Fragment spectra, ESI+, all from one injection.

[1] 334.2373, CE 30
strong (>30%): 334.238 [C20H32NO3+ precursor] 234.148 [C14H20NO2+ (C6H12O lost)]
medium (5-30%): 97.065 [C6H9O+] 194.118 [C11H16NO2+ (C9H16O lost)] 177.091 [C11H13O2+ (C9H19NO lost)] 109.064 [C7H9O+] 99.044 [C5H7O2+] 101.059 [C5H9O2+] 133.065 [C9H9O+] 113.059 [C6H9O2+] 131.070 [C6H11O3+] 184.168 [C11H22NO+ (C9H10O2 lost)] 169.087 [C12H11N+•] 282.066
Annotation: Likely formula C20H31NO3 ([M+H]+, ion C20H32NO3+). Estimated probability 0.84. RT = 1.3 min

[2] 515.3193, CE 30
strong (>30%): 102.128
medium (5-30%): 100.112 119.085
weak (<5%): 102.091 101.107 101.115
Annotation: Ion formula probably C30H44NO6+. What was isolated is the M+1 isotope of that ion. Estimated probability 0.74. RT = 1.2 min

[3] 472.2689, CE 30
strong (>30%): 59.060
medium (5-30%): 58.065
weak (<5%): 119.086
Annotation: Small ions: 59.060 C2H7N2+, 58.065 C3H8N+. RT = 1.2 min

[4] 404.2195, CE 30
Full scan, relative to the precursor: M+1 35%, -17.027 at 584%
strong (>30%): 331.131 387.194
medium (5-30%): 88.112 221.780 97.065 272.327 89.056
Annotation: Small ions: 97.065 C6H9O+, 88.112 C5H14N+. RT = 1.3 min

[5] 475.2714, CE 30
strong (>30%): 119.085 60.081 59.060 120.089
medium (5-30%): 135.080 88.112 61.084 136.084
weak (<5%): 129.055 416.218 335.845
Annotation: Small ions: 135.080 C9H11O+, 119.085 C9H11+, 88.112 C5H14N+, 60.081 C3H10N+, 59.060 C2H7N2+. The spectrum may be mixed. RT = 1.2 min

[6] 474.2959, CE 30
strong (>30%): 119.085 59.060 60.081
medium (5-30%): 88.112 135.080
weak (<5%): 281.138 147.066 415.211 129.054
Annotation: Candidate ion formulas, none certain: C26H40N3O5+, score 0.52. Top candidate: [M+H]+ of C26H39N3O5. Assuming C26H40N3O5+: main product ions: 281.138 C15H21O5+, 135.080 C9H11O+, 119.085 C9H11+, 88.112 C5H14N+, 60.081 C3H10N+, 59.060 C2H7N2+. The spectrum may be mixed. RT = 1.3 min

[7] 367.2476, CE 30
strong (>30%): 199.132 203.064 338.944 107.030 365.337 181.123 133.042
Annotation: Ion formula probably C21H35O5+. Another ion of the same compound would help confirm this. Much of the strong signal is not assigned to this ion. RT = 1.2 min

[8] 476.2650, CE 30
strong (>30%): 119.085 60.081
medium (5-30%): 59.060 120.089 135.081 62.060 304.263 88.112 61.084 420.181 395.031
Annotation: Candidate ion formulas, none certain: C27H34N5O3+, score 0.09. Small ions: 135.081 C9H11O+, 119.085 C9H11+, 88.112 C5H14N+, 62.060 C2H8NO+, 60.081 C3H10N+, 59.060 C2H7N2+. RT = 1.3 min

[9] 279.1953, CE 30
strong (>30%): 223.076 69.048 83.049 [C5H7O+ (C12H20O2 lost)] 111.080 [C7H11O+ (C10H16O2 lost)] 72.056
Annotation: The ion is C17H27O3+. A better scan would help confirm this. Estimated probability 0.94. RT = 1.2 min.
Structure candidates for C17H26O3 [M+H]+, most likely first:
  (3-hydroxy-5,7-dimethyl-1-adamantyl) 2-methylbut-2-enoate, CC=C(C)C(=O)OC12CC3(C)CC(C)(CC(O)(C3)C1)C2 9%
  C=C(C)C(=O)OC12CC3(C)CC(O)(CC(C)(C3)C1C)C2 3%
  none of these 88%

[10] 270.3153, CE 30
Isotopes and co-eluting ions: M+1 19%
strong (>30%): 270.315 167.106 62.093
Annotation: Ion formula probably C18H40N+. A better scan would help confirm this. Much of the strong signal is not assigned to this ion. RT = 1.2 min

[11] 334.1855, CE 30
strong (>30%): 234.149 [C14H20NO2+ (CH8O5 lost)] 177.092 97.065 [C6H9O+] 113.060 [C6H9O2+] 101.060 [C5H9O2+] 334.187 [C15H28NO7+ precursor] 194.117 111.080 [C7H11O+]
medium (5-30%): 177.060
Annotation: The ion is C15H28NO7+. A better scan would help confirm this. Estimated probability 0.95. RT = 1.2 min

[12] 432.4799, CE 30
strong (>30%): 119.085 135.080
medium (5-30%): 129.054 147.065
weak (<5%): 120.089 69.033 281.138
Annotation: Small ions: 147.065 C6H11O4+, 135.080 C9H11O+, 129.054 C6H9O3+, 119.085 C9H11+. The spectrum may be mixed. RT = 1.2 min

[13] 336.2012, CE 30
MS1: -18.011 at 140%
strong (>30%): 97.064 [C6H9O+] 123.080 [C8H11O+] 113.060 [C6H9O2+] 115.074 [C6H11O2+] 166.123 [C10H16NO+ (C5H14O6 lost)] 252.878 255.897 324.349
Annotation: Ion formula probably C15H30NO7+. A better scan would help confirm this. Estimated probability 0.81. RT = 1.2 min

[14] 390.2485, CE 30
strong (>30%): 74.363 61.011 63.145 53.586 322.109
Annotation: Ion formula probably C19H36NO7+. A better scan would help confirm this. Much of the strong signal is not assigned to this ion. RT = 1.3 min

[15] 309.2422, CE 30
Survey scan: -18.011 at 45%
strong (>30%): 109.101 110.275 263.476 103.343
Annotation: The ion is C19H33O3+. A better scan would help confirm this. Much of the strong signal is not assigned to this ion. RT = 1.3 min

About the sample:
Organism: Caenorhabditis elegans
Instrument: Thermo Orbitrap ID-X Tribrid
Sample: material: whole worms (day 1 adults); method: positive mode lipidomics, C18; genotype: osm-8(dr170) ptr-23(dr180) double mutant; time: day 1 adult; medium: NGM plates with OP50, 51 mM NaCl; chromatography: Reversed phase; Thermo Accucore Vanquish C18+ UHPLC (100 x 2.1mm, 1.5um)
Study: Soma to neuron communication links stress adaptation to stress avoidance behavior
